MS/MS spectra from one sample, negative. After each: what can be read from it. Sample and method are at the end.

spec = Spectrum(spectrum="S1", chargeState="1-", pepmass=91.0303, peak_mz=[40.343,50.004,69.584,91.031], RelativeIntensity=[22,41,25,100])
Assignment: Composition C5H3N2-; not identified further. A better scan would help confirm this. RT = 16.8 min CE 77.

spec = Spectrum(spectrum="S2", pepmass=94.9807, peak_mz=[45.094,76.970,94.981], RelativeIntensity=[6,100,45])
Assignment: Composition CH3O3S-; not identified further. A better scan would help confirm this. RT = 16.8 min CE 77.
Peaks:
- 76.970: CHO2S-
- 94.981: precursor
Possible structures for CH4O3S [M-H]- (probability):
- C=S(=O)(O)O (11%)
- Methanesulfonic acid, CS(=O)(=O)O (6%)
- hydroxymethanesulfinic acid, O=S(O)CO (3%)
- other (80%)

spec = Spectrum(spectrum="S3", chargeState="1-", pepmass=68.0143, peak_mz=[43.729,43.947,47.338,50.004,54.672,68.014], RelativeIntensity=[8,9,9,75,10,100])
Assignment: Ion C3H2NO-, likely [M-H]- of C3H3NO; structure open. RT = 16.8 min CE 77.
Peaks:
- 50.004: C3N-
- 68.014: precursor

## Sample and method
Species: Escherichia coli
Mass spectrometer: Thermo Orbitrap Exploris 240
Preparation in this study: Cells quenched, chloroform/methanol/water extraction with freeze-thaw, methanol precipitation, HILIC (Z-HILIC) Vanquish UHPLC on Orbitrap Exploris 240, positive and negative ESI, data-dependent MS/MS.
Strain: clinical isolate
Time: 0 h
Material: bacterial cell pellet
Dose: 4x MIC
Study: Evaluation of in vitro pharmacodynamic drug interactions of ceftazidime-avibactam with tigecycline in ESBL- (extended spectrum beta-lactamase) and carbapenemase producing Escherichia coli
